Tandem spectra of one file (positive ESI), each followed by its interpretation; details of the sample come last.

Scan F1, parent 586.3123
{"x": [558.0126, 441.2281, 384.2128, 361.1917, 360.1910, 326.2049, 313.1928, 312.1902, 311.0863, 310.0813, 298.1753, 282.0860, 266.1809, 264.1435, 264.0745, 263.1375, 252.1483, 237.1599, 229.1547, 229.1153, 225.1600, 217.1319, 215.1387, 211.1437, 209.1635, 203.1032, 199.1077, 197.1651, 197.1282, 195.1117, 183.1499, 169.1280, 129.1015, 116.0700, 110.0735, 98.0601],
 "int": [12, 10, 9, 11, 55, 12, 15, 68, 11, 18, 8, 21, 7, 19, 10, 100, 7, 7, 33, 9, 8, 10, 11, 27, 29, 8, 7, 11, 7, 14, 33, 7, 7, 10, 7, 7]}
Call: Tentative composition C26H44N5O10+. A better scan would help confirm this. RT 4.3 min.
Peak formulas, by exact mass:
98.0601 C5H8NO+
116.0700 C5H10NO2+
129.1015 C6H13N2O+
183.1499 C10H19N2O+
195.1117 C10H15N2O2+
197.1282 C10H17N2O2+
197.1651 C11H21N2O+
199.1077 C9H15N2O3+
203.1032 C8H15N2O4+
211.1437 C11H19N2O2+
215.1387 C10H19N2O3+
225.1600 C12H21N2O2+
229.1153 C5H17N4O6+
229.1547 C11H21N2O3+
237.1599 C13H21N2O2+
266.1809 C9H24N5O4+

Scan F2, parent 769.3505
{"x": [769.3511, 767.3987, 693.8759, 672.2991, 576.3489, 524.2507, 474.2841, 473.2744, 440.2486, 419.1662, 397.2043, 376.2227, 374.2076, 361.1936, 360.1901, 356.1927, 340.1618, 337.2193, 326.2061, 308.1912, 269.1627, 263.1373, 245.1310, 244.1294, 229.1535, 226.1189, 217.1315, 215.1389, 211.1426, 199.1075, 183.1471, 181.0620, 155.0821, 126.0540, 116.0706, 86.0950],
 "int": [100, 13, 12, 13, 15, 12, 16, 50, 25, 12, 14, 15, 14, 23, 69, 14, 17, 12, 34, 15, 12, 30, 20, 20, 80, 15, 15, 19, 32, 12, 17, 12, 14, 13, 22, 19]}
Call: Ion C39H50N6NaO9+, likely [M+Na]+ of C39H50N6O9; structure open. Class: Polypeptides. Another ion of the same compound would help confirm this. RT 4.3 min.
Peak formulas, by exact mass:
86.0950 C5H12N+
116.0706 C5H10NO2+
769.3511 C39H50N6NaO9+ precursor

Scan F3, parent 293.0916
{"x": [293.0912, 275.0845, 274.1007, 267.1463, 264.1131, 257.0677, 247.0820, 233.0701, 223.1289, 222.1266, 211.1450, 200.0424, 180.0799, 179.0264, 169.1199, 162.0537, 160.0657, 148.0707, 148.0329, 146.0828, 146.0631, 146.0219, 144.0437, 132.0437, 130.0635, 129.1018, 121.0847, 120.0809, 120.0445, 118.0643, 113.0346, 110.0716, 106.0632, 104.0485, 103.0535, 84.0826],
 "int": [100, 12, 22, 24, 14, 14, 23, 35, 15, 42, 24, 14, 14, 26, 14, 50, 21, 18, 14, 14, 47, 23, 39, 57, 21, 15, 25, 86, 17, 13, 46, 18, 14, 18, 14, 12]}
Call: The ion is C17H13N2O3+. A better scan would help confirm this. RT 4.2 min.

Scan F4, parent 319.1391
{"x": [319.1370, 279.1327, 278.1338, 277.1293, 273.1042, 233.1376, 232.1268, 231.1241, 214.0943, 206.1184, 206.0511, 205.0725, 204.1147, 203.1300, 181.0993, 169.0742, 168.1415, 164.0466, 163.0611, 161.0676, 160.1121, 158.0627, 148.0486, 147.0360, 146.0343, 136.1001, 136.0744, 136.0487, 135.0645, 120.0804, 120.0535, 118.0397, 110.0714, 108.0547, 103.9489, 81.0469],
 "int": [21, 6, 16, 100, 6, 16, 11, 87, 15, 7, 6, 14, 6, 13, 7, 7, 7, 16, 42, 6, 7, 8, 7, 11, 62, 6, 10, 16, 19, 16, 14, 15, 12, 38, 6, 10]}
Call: Ion C15H19N4O4+, likely [M+H]+ of C15H18N4O4; structure open. RT 4.4 min.
Peak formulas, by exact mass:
108.0547 C5H6N3+
110.0714 C5H8N3+
118.0397 C6H4N3+
120.0804 C8H10N+ (loss of C7H9N3O4)
135.0645 C5H11O4+ (loss of C10H8N4)
146.0343 C7H4N3O+ (loss of C8H15NO3)
160.1121 C11H14N+ (loss of C4H5N3O4)
161.0676 C4H9N4O3+ (loss of C11H10O)
163.0611 C7H7N4O+ (loss of C8H12O3)
164.0466 C7H6N3O2+ (loss of C8H13NO2)
205.0725 C9H9N4O2+ (loss of C6H10O2)
206.1184 C12H16NO2+ (loss of C3H3N3O2)
231.1241 C12H15N4O+ (loss of C3H4O3)
277.1293 C13H17N4O3+ (loss of C2H2O)
319.1370 C15H19N4O4+ precursor

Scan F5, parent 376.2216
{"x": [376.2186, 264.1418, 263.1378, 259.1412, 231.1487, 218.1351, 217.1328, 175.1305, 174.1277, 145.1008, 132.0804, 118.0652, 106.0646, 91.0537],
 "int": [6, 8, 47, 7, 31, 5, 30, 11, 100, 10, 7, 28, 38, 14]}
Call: Tentative composition C20H30N3O4+. A better scan would help confirm this. RT 4.2 min.
Peak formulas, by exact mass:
91.0537 C7H7+
106.0646 C7H8N+
118.0652 C8H8N+
132.0804 C9H10N+
145.1008 C11H13+
174.1277 C12H16N+
217.1328 C13H17N2O+ (loss of C7H13NO3)
231.1487 C14H19N2O+ (loss of C6H11NO3)
259.1412 C15H19N2O2+ (loss of C5H11NO2)
263.1378 C14H19N2O3+ (loss of C6H11NO)

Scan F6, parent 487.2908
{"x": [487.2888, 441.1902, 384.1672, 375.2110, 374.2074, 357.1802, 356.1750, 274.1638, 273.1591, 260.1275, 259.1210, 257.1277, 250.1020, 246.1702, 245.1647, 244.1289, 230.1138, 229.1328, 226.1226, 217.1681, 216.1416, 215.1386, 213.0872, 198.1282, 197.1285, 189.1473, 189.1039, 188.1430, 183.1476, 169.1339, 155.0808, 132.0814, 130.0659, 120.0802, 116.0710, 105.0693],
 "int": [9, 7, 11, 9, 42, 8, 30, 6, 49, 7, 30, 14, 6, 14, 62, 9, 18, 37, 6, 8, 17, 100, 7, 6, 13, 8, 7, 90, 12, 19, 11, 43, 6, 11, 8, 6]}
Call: Ion C26H39N4O5+, likely [M+H]+ of C26H38N4O5; structure open. RT 4.2 min.
Peak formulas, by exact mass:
105.0693 C8H9+
116.0710 C5H10NO2+
120.0802 C8H10N+
130.0659 C9H8N+
132.0814 C9H10N+
155.0808 C7H11N2O2+
169.1339 C9H17N2O+
183.1476 C10H19N2O+
188.1430 C13H18N+
189.1039 C11H13N2O+
197.1285 C10H17N2O2+
198.1282 C14H16N+
213.0872 C9H13N2O4+
215.1386 C10H19N2O3+
226.1226 C15H16NO+
229.1328 C14H17N2O+
230.1138 C9H16N3O4+
244.1289 C10H18N3O4+
245.1647 C15H21N2O+
260.1275 C15H18NO3+
356.1750 C23H22N3O+ (loss of C3H17NO4)
487.2888 C26H39N4O5+ precursor

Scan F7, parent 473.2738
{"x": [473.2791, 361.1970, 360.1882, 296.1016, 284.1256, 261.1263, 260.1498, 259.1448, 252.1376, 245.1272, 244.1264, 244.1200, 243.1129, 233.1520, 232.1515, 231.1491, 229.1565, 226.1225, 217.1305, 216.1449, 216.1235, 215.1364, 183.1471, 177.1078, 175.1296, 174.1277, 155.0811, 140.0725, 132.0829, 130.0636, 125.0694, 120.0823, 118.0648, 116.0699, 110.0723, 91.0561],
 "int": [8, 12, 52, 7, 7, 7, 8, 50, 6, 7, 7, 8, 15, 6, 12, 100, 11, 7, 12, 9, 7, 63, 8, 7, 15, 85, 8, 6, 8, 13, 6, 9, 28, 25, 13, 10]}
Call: Fragments with one fitting formula: 140.0725 C7H10NO2+, 116.0699 C5H10NO2+. RT 4.2 min.

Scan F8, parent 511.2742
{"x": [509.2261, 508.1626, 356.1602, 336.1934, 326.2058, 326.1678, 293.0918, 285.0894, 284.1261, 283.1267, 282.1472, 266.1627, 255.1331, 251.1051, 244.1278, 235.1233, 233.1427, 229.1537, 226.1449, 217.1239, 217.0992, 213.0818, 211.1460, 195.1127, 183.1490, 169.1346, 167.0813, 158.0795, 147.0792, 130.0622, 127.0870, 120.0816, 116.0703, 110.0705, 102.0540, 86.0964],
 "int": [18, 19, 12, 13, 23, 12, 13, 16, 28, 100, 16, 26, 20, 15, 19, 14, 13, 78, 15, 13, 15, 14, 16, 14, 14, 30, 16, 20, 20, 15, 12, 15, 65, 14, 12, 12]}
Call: Tentative composition C24H39N4O8+. A better scan would help confirm this. RT 4.2 min.
Peak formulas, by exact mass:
86.0964 C5H12N+
102.0540 C4H8NO2+
110.0705 C5H8N3+
116.0703 C5H10NO2+
120.0816 C8H10N+
127.0870 C6H11N2O+
130.0622 C4H8N3O2+
167.0813 C8H11N2O2+
169.1346 C9H17N2O+
183.1490 C10H19N2O+
195.1127 C10H15N2O2+
213.0818 C4H13N4O6+
217.1239 C14H17O2+
226.1449 C12H20NO3+
229.1537 C11H21N2O3+
235.1233 C16H15N2+
244.1278 C10H18N3O4+
282.1472 C13H20N3O4+
284.1261 C12H18N3O5+
326.2058 C16H28N3O4+ (loss of C8H11NO4)

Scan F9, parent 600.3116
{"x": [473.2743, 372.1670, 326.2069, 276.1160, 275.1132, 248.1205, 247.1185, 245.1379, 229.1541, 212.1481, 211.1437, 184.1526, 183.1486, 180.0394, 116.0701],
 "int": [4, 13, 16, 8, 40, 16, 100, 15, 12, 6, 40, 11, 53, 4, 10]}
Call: Tentative composition C29H42N7O7+. RT 4.3 min.
Peak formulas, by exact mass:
116.0701 C5H10NO2+
180.0394 C7H6N3O3+
183.1486 C10H19N2O+
211.1437 C11H19N2O2+
229.1541 C11H21N2O3+

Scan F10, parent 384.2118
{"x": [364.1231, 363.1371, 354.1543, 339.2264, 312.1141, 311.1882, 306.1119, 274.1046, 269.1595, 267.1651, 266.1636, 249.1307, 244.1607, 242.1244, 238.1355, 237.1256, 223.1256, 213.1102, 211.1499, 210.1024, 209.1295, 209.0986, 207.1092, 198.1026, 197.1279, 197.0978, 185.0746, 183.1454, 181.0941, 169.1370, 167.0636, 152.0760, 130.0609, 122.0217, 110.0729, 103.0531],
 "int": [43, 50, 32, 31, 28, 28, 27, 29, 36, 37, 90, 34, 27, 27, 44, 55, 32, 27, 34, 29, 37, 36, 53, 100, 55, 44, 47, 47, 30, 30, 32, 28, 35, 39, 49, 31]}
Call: Tentative formulas, best first: C18H30N3O6+ 0.08. RT 4.2 min.

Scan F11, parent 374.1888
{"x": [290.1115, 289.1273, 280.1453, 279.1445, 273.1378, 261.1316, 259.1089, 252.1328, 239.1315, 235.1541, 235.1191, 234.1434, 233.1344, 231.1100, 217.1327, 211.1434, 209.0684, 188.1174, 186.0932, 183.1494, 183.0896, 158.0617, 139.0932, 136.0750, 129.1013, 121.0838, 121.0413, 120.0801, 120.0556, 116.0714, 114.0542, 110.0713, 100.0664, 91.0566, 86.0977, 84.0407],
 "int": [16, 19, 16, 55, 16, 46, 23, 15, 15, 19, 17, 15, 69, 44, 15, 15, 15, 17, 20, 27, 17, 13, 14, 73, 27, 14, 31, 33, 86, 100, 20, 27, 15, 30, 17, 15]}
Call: Tentative formulas, best first: C20H28N3O2S+ 0.24. Fragments with one fitting formula: 116.0714 C5H10NO2+, 86.0977 C5H12N+. Often a marker: 86.0977 (leucine or isoleucine immonium); isomers are possible. RT 4.3 min.

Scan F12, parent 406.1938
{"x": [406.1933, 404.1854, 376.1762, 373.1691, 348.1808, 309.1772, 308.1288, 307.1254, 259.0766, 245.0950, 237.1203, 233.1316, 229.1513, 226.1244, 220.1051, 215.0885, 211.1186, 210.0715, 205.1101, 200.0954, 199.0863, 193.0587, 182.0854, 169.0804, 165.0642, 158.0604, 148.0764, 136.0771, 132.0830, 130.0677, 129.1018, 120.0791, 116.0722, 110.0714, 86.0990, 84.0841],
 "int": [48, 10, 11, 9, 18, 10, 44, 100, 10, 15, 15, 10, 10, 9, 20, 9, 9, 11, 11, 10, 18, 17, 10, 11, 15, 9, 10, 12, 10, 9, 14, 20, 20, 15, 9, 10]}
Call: Fragments with one fitting formula: 116.0722 C5H10NO2+. RT 4.2 min.

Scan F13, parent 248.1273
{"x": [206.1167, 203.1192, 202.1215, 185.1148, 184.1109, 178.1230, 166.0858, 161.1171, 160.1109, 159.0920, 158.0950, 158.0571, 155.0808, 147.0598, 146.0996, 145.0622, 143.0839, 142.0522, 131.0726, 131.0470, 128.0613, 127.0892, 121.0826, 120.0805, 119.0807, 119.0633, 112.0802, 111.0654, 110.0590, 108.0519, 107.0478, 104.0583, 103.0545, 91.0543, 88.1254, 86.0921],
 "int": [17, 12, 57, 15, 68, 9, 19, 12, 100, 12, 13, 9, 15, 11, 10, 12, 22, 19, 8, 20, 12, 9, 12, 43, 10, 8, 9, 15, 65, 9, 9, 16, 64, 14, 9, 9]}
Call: Ion C14H18NO3+, likely [M+H]+ of C14H17NO3; structure open. RT 4.4 min.
Peak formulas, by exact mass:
91.0543 C7H7+ (loss of C7H11NO3)
103.0545 C8H7+ (loss of C6H11NO3)
107.0478 C7H7O+ (loss of C7H11NO2)
110.0590 C6H8NO+ (loss of C8H10O2)
120.0805 C8H10N+ (loss of C6H8O3)
143.0839 C11H11+ (loss of C3H7NO3)
158.0950 C11H12N+ (loss of C3H6O3)
160.1109 C11H14N+ (loss of C3H4O3)
166.0858 C9H12NO2+ (loss of C5H6O)
178.1230 C11H16NO+ (loss of C3H2O2)
184.1109 C13H14N+ (loss of CH2O2 + H2O)
202.1215 C13H16NO+ (loss of CH2O2)
206.1167 C12H16NO2+ (loss of C2H2O)

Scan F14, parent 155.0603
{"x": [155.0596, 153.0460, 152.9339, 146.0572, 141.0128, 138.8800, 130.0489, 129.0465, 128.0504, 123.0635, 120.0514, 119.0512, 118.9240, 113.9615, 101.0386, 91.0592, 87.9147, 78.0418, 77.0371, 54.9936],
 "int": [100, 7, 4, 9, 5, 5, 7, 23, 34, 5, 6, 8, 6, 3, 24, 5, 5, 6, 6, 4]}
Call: Ion C10H7N2+, likely [M+H]+ of C10H6N2; structure open. A better scan would help confirm this. RT 4.2 min.
Ranked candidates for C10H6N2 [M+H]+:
3,6-diazatricyclo[6.2.2.02,7]dodeca-1,3,5,7,9,11-hexaene, c1cnc2c3ccc(cc3)c2n1, p=11%
not listed, p=89%
Peak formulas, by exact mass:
77.0371 C6H5+ (loss of C4H2N2)
101.0386 C8H5+ (loss of C2H2N2)
128.0504 C9H6N+ (loss of HCN)
129.0465 C8H5N2+ (loss of C2H2)
155.0596 C10H7N2+ precursor

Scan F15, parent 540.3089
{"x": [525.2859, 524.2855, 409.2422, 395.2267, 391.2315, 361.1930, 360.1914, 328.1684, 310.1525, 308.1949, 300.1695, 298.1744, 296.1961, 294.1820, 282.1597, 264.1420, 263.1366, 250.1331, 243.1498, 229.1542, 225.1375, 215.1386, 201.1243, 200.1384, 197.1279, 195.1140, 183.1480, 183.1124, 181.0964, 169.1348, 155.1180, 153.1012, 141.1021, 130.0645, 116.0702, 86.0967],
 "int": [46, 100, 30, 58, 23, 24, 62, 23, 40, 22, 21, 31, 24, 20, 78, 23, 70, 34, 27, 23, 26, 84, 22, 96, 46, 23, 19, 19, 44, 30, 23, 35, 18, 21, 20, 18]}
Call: Fragments with one fitting formula: 116.0702 C5H10NO2+, 86.0967 C5H12N+. Often a marker: 86.0967 (leucine or isoleucine immonium); isomers are possible. RT 4.4 min.

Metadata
Source given for the study: environmental samples
MS platform: maXis
Preparation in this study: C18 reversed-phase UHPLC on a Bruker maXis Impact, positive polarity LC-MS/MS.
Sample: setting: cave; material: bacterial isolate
Data set: Cave Bacteria Metabolic Profiling
